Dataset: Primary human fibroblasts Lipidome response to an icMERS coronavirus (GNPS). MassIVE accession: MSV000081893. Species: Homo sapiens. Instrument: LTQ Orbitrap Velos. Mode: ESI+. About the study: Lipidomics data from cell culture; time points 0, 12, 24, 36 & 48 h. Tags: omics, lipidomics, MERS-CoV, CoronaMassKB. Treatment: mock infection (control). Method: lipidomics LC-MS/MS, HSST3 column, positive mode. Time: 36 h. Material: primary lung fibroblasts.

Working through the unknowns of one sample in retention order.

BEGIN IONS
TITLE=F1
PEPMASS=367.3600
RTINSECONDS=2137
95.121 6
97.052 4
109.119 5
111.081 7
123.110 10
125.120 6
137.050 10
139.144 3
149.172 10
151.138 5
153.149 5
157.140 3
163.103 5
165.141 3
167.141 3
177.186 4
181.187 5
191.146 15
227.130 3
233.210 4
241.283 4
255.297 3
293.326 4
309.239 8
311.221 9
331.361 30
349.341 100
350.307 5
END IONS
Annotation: Ion formula probably C24H47O2+. A better scan would help confirm this. Much of the strong signal is not assigned to this ion.

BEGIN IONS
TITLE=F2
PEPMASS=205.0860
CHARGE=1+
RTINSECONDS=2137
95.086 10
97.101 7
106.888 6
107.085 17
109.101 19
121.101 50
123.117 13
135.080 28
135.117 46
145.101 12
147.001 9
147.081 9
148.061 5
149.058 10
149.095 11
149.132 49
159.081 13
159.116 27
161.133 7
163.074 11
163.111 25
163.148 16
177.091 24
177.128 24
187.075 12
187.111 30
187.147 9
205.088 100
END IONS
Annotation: Ion formula C12H13O3+; adduct and structure open.

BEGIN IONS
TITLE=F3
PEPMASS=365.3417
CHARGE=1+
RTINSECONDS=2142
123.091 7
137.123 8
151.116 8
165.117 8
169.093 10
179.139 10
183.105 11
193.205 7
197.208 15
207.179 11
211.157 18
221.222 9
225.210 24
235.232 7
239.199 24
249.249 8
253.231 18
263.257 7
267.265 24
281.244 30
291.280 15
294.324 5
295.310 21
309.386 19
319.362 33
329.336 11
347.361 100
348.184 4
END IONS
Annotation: Ion formula C24H45O2+; adduct and structure open. A better scan would help confirm this. Much of the strong signal is not assigned to this ion.

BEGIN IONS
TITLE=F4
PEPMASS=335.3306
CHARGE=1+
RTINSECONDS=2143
95.086 22 C7H11+
97.101 14 C7H13+
100.076 5
107.085 5 C8H11+
109.101 23 C8H13+
111.117 11 C8H15+
114.091 9
121.101 12 C9H13+
123.117 18 C9H15+
125.096 6 C8H13O+
128.107 9
133.101 8 C10H13+
135.117 13 C10H15+
137.132 11 C10H17+
142.123 7
147.117 9 C11H15+
149.132 11 C11H17+
151.148 7 C11H19+
156.138 7
161.132 8 C12H17+
163.148 8 C12H19+
175.148 7 C13H19+
189.163 7
203.179 5
240.232 5
277.289 11 C20H37+
301.289 65 C22H37+
319.299 100 C22H39O+
END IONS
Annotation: Ion formula probably C23H43O+. A better scan would help confirm this. Estimated probability 0.67.

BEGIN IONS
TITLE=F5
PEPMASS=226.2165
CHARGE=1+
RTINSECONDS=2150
100.112 12 C6H14N+
111.092 1
122.096 1
123.117 3 C9H15+
141.127 4 C9H17O+
143.118 1
150.128 3
155.118 1
166.084 1
166.159 2 C11H20N+
167.154 14
168.174 1 C11H22N+
208.169 1
209.164 1
226.216 100 C14H28NO+ (precursor)
END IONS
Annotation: Ion formula probably C14H28NO+. A better scan would help confirm this. Estimated probability 0.77.

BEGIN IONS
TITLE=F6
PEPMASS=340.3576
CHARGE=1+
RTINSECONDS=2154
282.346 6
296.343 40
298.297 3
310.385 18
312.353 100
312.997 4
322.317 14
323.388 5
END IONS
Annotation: Ion formula probably C22H46NO+. A better scan would help confirm this.

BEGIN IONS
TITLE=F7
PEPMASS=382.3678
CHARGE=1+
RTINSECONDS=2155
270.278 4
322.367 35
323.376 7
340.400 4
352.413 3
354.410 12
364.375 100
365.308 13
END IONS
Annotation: Ion formula probably C24H48NO2+. Much of the strong signal is not assigned to this ion.

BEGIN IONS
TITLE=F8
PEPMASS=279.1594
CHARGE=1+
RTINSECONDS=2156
95.086 4 C7H11+
109.101 4 C8H13+
123.117 3
137.096 5 C9H13O+
149.023 100 C8H5O3+
261.220 4
END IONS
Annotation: Likely formula C16H22O4 ([M+H]+, ion C16H23O4+). Likely class: Benzene and substituted derivatives. Estimated probability 0.96.
Ranked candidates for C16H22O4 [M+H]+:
- Dibutyl phthalate, CCCCOC(=O)c1ccccc1C(=O)OCCCC 30%
- Diisobutyl phthalate, CC(C)COC(=O)c1ccccc1C(=O)OCC(C)C 7%
- MEHP, CCCCC(CC)COC(=O)c1ccccc1C(=O)O 5%
- not listed 58%

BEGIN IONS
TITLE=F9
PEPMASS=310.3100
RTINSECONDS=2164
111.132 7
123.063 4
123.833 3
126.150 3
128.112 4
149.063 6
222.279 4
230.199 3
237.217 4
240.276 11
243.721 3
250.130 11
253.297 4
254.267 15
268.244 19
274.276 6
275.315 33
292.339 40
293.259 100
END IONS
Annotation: Ion formula probably C20H40NO+. A better scan would help confirm this.

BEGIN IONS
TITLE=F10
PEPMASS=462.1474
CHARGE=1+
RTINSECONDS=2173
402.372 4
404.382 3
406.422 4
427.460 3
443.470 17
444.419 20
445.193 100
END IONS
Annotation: Ion formula probably C22H30ClNNaO4S+. A better scan would help confirm this. Much of the strong signal is not assigned to this ion.

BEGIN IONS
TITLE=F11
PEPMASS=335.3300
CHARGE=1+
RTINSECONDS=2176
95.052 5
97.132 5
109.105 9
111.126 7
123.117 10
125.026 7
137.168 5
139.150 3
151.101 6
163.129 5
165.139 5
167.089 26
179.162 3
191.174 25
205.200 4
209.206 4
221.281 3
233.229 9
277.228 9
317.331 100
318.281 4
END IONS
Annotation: Ion formula C23H43O+; adduct and structure open. A better scan would help confirm this. Much of the strong signal is not assigned to this ion.

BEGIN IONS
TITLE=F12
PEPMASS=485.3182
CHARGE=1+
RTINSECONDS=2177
373.192 12 C22H30O3P+
429.254 100 C26H38O3P+
485.317 16 C30H46O3P+ (precursor)
END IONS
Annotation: Ion formula probably C30H46O3P+. Likely class: Benzene and substituted derivatives. Estimated probability 0.60.

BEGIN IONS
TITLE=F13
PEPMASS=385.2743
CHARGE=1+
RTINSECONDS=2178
91.054 44 C7H7+
93.070 55 C7H9+
95.086 33 C7H11+
105.070 38 C8H9+
107.086 32 C8H11+
109.101 14 C8H13+
115.075 28 C6H11O2+
117.070 24 C9H9+
119.086 39 C9H11+
121.101 23 C9H13+
129.070 10 C10H9+
131.085 38 C10H11+
133.101 28 C10H13+
143.085 9 C11H11+
145.101 27 C11H13+
147.117 13 C11H15+
157.101 10 C12H13+
159.117 15 C12H15+
161.132 11 C12H17+
171.116 10 C13H15+
296.331 48
297.334 11
298.310 31
323.330 73
324.333 31
329.174 12
366.377 9
385.273 100 C25H37O3+ (precursor)
END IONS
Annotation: Ion formula probably C25H37O3+. Estimated probability 0.81.

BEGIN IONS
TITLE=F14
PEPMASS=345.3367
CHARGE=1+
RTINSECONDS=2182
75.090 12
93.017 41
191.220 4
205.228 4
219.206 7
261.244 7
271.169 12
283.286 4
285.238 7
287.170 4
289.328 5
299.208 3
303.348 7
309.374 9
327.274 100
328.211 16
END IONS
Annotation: Ion formula probably C21H45O3+. Much of the strong signal is not assigned to this ion.

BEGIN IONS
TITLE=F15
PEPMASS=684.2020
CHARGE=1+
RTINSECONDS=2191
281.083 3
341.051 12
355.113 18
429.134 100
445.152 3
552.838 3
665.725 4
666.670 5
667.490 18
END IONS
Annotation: Reads as siloxane background ion. A better scan would help confirm this. Estimated probability 0.93.

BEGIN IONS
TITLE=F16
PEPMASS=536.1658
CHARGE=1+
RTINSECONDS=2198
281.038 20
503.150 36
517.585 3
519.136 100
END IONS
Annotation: Reads as siloxane background ion. A better scan would help confirm this. Estimated probability 0.93.

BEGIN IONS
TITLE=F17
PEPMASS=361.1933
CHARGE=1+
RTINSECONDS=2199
249.067 21 C13H14O3P+
305.130 78 C17H22O3P+
361.192 100 C21H30O3P+ (precursor)
END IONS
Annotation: Likely formula C21H29O3P ([M+H]+, ion C21H30O3P+). Likely class: Benzene and substituted derivatives. Estimated probability 0.70.
Ranked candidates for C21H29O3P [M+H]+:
- CC(C)(C)c1ccc(OP(C)(=O)Oc2ccc(C(C)(C)C)cc2)cc1 20%
- CC(C)(C)c1ccccc1OP(C)(=O)Oc1ccccc1C(C)(C)C (in silico) 4%
- not listed 76%

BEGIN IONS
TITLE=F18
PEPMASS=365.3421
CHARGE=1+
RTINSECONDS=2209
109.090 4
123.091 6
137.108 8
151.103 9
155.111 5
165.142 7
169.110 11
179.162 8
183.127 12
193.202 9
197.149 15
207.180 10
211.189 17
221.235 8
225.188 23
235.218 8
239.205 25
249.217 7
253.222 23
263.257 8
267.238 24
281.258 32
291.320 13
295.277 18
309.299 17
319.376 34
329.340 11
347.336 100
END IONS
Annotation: Ion formula probably C24H45O2+. Much of the strong signal is not assigned to this ion.

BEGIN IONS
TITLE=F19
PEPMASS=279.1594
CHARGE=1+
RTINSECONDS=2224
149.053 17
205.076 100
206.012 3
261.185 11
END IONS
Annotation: Ion formula C16H23O4+; adduct and structure open. A better scan would help confirm this. Much of the strong signal is not assigned to this ion.
